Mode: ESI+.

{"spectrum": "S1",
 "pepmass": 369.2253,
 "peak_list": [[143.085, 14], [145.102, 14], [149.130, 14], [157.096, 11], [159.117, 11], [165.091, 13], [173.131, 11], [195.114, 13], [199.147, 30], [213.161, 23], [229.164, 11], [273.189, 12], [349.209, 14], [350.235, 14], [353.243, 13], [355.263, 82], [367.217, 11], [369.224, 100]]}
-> Composition C18H34NaO6+; not identified further. This ion alone may not settle the call. Eluted at 262 s.

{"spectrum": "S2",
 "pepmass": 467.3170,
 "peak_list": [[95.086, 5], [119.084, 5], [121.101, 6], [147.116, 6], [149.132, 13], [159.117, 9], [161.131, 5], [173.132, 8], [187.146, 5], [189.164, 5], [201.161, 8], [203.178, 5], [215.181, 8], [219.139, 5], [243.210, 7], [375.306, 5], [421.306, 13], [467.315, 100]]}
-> Tentative composition C30H43O4+. This ion alone may not settle the call. Eluted at 285 s.
Peak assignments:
95.086 = C7H11+
121.101 = C9H13+
149.132 = C11H17+
159.117 = C12H15+
173.132 = C13H17+
189.164 = C14H21+
203.178 = C15H23+
215.181 = C16H23+
219.139 = C14H19O2+
243.210 = C18H27+
375.306 = C28H39+
467.315 = C30H43O4+ (precursor)

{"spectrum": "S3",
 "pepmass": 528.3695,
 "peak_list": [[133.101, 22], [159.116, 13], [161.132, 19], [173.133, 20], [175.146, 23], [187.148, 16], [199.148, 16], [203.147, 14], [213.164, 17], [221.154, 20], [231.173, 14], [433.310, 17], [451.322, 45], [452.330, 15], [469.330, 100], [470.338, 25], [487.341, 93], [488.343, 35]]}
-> Tentative composition C32H50NO5+. Eluted at 276 s.
Peak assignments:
133.101 = C10H13+
161.132 = C12H17+
173.133 = C13H17+
187.148 = C14H19+
199.148 = C15H19+
213.164 = C16H21+
221.154 = C14H21O2+
231.173 = C16H23O+
433.310 = C30H41O2+
451.322 = C30H43O3+
469.330 = C30H45O4+
487.341 = C30H47O5+

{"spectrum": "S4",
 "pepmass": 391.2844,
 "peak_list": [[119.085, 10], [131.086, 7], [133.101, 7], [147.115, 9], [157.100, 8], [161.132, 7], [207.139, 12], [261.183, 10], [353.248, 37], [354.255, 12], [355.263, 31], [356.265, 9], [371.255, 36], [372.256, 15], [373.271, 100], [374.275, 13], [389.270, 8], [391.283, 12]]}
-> [M+H-H2O]+ of C24H40O5; a weak lead is cholic acid, CC(CCC(=O)O)C1CCC2C3C(O)CC4CC(O)CCC4(C)C3CC(O)C12C or something close to it. Class: Steroids and steroid derivatives. Eluted at 273 s.
Possible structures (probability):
3beta-Hydroxy-11-oxo-5beta-cholan-24-oic Acid, CC(CCC(=O)O)C1CCC2C3CCC4CC(O)CCC4(C)C3C(=O)CC12C as [M+H]+, p=0.06
cholic acid, CC(CCC(=O)O)C1CCC2C3C(O)CC4CC(O)CCC4(C)C3CC(O)C12C as [M+H-H2O]+, p=0.04
3a,7k-chenodeoxy-cholic-acid, CC(CCC(=O)O)C1CCC2C3C(=O)CC4CC(O)CCC4(C)C3CCC12C as [M+H]+, p=0.04
other, p=0.86
Peak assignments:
119.085 = C9H11+
131.086 = C10H11+
133.101 = C10H13+
161.132 = C12H17+
207.139 = C13H19O2+
261.183 = C17H25O2+
355.263 = C24H35O2+
373.271 = C24H37O3+
391.283 = C24H39O4+ (precursor)

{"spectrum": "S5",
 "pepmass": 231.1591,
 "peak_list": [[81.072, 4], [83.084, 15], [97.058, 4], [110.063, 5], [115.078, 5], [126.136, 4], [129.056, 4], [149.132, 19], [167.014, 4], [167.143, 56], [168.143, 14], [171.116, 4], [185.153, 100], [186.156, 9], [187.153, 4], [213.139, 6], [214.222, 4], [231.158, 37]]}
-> Likely formula C12H22O4 ([M+H]+, ion C12H23O4+). Class: Fatty Acyls. Eluted at 266 s.
Peak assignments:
83.084 = C6H11+
149.132 = C11H17+
167.143 = C11H19O+
185.153 = C11H21O2+
231.158 = C12H23O4+ (precursor)

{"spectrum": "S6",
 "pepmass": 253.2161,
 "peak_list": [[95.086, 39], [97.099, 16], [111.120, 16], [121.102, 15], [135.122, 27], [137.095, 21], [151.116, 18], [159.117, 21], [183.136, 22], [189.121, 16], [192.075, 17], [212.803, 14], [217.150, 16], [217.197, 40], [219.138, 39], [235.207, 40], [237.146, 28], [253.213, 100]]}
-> Losses from the precursor: H2O to 235.207, 2 H2O to 217.197. By mass alone: 121.102 C9H13+, 95.086 C7H11+. No confident formula. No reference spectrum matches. Eluted at 281 s.

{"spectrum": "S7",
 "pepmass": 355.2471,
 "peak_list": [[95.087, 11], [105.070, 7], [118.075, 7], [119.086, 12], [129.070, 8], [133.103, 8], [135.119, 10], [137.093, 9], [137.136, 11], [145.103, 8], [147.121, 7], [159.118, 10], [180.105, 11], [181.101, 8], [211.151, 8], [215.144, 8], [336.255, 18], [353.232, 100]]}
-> By mass alone: 159.118 C12H15+, 129.070 C10H9+, 119.086 C9H11+, 105.070 C8H9+. No confident formula. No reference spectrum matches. Eluted at 269 s.

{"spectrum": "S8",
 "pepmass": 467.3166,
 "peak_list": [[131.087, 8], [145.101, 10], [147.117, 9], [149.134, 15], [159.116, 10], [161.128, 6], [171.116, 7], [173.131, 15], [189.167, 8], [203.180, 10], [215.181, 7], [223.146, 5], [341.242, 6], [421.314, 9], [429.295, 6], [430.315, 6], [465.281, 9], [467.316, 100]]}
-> Tentative composition C30H43O4+. Eluted at 286 s.

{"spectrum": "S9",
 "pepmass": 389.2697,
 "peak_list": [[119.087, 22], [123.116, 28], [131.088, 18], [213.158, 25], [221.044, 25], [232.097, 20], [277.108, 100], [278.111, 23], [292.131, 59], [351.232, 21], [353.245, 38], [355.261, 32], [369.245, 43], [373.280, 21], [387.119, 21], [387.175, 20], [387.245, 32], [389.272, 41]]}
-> Composition C24H37O4+; not identified further. This scan alone may not settle the call. Some main peaks are unassigned, so the spectrum may be mixed. Eluted at 275 s.

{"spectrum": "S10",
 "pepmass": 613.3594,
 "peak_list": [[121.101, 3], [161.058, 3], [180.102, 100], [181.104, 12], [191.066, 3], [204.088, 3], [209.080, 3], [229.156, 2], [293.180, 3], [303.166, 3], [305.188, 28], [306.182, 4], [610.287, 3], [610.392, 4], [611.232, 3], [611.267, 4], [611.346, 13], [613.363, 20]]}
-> Tentative composition C33H49N4O7+. Eluted at 265 s.
Peak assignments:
180.102 = C10H14NO2+
306.182 = C16H24N3O3+
613.363 = C33H49N4O7+ (precursor)

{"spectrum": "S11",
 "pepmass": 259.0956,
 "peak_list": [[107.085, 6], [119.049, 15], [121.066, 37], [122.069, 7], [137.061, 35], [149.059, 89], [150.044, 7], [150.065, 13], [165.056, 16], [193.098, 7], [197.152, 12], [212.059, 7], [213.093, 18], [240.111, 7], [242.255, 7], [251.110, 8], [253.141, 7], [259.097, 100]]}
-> [M+H]+ of C15H14O4; best candidate, uncertain: O-Desmethylangolensin, CC(C(=O)c1ccc(O)cc1O)c1ccc(O)cc1. Eluted at 264 s.
Possible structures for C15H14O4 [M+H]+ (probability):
O-Desmethylangolensin, CC(C(=O)c1ccc(O)cc1O)c1ccc(O)cc1, p=0.57
other, p=0.43
Peak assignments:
107.085 = C8H11+
119.049 = C8H7O+
121.066 = C8H9O+
137.061 = C8H9O2+
149.059 = C9H9O2+
165.056 = C9H9O3+
213.093 = C14H13O2+
259.097 = C15H15O4+ (precursor)

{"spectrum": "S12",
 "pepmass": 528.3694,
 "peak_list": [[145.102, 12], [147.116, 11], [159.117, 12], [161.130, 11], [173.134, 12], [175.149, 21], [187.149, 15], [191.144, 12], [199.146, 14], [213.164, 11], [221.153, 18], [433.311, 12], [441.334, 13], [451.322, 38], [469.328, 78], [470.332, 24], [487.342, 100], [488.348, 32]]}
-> Tentative composition C32H50NO5+. Eluted at 279 s.
Peak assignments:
145.102 = C11H13+
147.116 = C11H15+
159.117 = C12H15+
175.149 = C13H19+
187.149 = C14H19+
191.144 = C13H19O+
213.164 = C16H21+
221.153 = C14H21O2+
433.311 = C30H41O2+
441.334 = C29H45O3+
451.322 = C30H43O3+
469.328 = C30H45O4+
487.342 = C30H47O5+

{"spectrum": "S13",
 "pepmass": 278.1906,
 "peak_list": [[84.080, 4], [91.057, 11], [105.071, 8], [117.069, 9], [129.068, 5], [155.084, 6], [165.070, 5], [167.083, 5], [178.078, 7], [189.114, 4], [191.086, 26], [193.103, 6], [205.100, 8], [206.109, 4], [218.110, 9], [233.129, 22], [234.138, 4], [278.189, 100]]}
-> Composition C20H24N+; not identified further. This scan alone may not settle the call. Eluted at 264 s.

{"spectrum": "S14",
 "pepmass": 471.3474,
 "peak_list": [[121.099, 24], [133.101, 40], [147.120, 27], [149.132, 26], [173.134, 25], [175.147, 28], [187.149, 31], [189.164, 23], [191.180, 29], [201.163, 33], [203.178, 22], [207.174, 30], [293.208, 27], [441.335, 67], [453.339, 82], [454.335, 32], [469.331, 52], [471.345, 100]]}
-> Likely formula C30H46O4 ([M+H]+, ion C30H47O4+). Eluted at 275 s.
Possible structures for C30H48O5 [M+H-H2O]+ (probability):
Asiatic Acid, CC1CCC2(C(=O)O)CCC3(C)C(=CCC4C5(C)CC(O)C(O)C(C)(CO)C5CCC43C)C2C1C, p=0.16
other, p=0.84
Peak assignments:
133.101 = C10H13+
149.132 = C11H17+
175.147 = C13H19+
187.149 = C14H19+
189.164 = C14H21+
191.180 = C14H23+
201.163 = C15H21+
203.178 = C15H23+
207.174 = C14H23O+
441.335 = C29H45O3+
453.339 = C30H45O3+
471.345 = C30H47O4+ (precursor)

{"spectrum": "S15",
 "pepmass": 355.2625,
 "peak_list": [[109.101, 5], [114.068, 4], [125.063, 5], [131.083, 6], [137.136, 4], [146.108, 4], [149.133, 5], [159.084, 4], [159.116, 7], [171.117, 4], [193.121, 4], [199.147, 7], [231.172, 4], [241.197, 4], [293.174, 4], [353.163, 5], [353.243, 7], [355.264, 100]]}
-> Tentative composition C24H35O2+. Eluted at 263 s.

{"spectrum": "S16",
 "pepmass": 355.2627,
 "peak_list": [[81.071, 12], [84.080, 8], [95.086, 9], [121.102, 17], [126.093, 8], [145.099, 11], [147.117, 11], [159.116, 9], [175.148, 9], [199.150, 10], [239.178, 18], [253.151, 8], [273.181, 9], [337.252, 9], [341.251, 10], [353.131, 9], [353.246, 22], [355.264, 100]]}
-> Losses from the precursor: H2O to 337.252. By mass alone: 147.117 C11H15+, 121.102 C9H13+, 95.086 C7H11+, 84.080 C5H10N+. Often a marker: 84.080 (lysine or pipecolate immonium); isomers are possible. No confident formula. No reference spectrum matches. Eluted at 284 s.

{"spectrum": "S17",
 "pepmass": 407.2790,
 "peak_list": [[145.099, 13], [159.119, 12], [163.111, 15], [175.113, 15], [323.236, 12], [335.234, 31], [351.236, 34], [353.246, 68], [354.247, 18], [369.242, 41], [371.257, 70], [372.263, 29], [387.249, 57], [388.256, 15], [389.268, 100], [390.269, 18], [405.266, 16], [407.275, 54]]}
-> Losses from the precursor: H2O to 389.268, 2 H2O to 371.257, 3 H2O to 353.246. Candidate ion formulas, none certain: C22H40NaO5+ (score 0.09, explains 72%). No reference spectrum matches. Eluted at 268 s.

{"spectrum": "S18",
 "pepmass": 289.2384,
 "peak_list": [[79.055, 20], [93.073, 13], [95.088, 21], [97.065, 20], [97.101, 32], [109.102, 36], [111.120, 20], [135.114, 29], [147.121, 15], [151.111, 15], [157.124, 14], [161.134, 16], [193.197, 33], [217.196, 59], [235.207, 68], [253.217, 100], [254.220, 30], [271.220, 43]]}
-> Tentative composition C16H33O4+. This scan alone may not settle the call. Eluted at 281 s.
Peak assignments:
79.055 = C6H7+
97.065 = C6H9O+
97.101 = C7H13+
109.102 = C8H13+
151.111 = C10H15O+
217.196 = C16H25+
235.207 = C16H27O+
253.217 = C16H29O2+

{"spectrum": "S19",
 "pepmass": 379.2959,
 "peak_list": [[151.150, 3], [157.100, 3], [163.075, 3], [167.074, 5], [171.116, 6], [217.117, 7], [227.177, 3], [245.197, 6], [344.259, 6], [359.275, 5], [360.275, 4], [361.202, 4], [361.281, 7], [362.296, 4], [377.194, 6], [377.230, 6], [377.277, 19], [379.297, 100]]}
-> Tentative composition C22H39N2O3+. This scan alone may not settle the call. Eluted at 281 s.

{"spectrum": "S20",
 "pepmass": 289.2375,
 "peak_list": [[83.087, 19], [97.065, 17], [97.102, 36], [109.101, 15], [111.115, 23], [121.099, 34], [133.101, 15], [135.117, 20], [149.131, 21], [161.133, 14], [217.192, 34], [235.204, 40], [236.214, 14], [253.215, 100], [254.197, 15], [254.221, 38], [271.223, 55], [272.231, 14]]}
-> Tentative composition C16H33O4+. Eluted at 282 s.
Possible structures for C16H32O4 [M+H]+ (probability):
3,11-dihydroxyhexadecanoic acid, CCCCCC(O)CCCCCCCC(O)CC(=O)O, p=0.14
8,11-dihydroxyhexadecanoic acid, CCCCCC(O)CCC(O)CCCCCCC(=O)O, p=0.05
9,10-Dihydroxyhexadecanoic acid, CCCCCCC(O)C(O)CCCCCCCC(=O)O, p=0.04
other, p=0.77
Peak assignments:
83.087 = C6H11+
97.065 = C6H9O+
97.102 = C7H13+
109.101 = C8H13+
133.101 = C10H13+
135.117 = C10H15+
235.204 = C16H27O+
253.215 = C16H29O2+

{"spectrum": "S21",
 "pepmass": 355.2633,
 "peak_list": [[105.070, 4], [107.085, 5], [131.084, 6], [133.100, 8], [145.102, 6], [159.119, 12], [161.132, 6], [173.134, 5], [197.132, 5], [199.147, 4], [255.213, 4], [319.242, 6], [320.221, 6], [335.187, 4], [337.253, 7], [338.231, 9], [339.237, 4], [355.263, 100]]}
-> Tentative composition C24H35O2+. May be an in-source fragment. Eluted at 281 s.

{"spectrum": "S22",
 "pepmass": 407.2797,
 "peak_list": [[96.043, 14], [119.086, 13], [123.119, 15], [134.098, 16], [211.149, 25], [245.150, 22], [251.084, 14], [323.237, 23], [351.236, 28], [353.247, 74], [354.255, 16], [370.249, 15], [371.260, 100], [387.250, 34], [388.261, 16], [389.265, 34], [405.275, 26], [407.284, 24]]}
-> Likely formula C24H38O5 ([M+H]+, ion C24H39O5+). Eluted at 271 s.

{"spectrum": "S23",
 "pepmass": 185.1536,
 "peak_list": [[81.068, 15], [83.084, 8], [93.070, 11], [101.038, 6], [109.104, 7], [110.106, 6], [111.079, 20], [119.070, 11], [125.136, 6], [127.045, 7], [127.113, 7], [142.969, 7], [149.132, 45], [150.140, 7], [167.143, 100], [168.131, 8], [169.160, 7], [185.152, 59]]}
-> [M+H]+ of C11H20O2; a weak lead is gamma-Undecalactone, CCCCCCCC1CCC(=O)O1 or something close to it. Eluted at 266 s.
Peak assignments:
93.070 = C7H9+
111.079 = C7H11O+
149.132 = C11H17+
167.143 = C11H19O+
185.152 = C11H21O2+ (precursor)

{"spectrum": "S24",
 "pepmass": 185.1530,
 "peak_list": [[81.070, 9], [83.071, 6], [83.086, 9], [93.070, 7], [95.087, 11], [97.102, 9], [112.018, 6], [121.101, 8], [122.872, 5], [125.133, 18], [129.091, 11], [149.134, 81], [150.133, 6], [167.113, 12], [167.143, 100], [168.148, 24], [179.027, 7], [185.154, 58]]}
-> [M+H]+ of C11H20O2; a weak lead is gamma-Undecalactone, CCCCCCCC1CCC(=O)O1 or something close to it. Eluted at 267 s.
Possible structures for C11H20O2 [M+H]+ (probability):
gamma-Undecalactone, CCCCCCCC1CCC(=O)O1, p=0.09
CCCCCCC1(C)CCC(=O)O1, p=0.07
9-Methyldecano-4-lactone, CC(C)CCCCC1CCC(=O)O1, p=0.05
5-methyl-6-pentyloxan-2-one, CCCCCC1OC(=O)CCC1C, p=0.04
other, p=0.75
Peak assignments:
81.070 = C6H9+
83.086 = C6H11+
93.070 = C7H9+
95.087 = C7H11+
97.102 = C7H13+
121.101 = C9H13+
125.133 = C9H17+
129.091 = C7H13O2+
167.143 = C11H19O+
185.154 = C11H21O2+ (precursor)

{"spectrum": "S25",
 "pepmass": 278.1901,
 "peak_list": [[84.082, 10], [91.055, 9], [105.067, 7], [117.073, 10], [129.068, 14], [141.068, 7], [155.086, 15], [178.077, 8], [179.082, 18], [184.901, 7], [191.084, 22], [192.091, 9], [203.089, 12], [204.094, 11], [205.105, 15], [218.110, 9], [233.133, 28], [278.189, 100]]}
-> Composition C20H24N+; not identified further. Eluted at 265 s.

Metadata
Organism: Mus musculus
Acquired on: maXis
Material: cecum
Treatment: Streptococcus with PIC
Project: CalTech murine model autism study
Tags: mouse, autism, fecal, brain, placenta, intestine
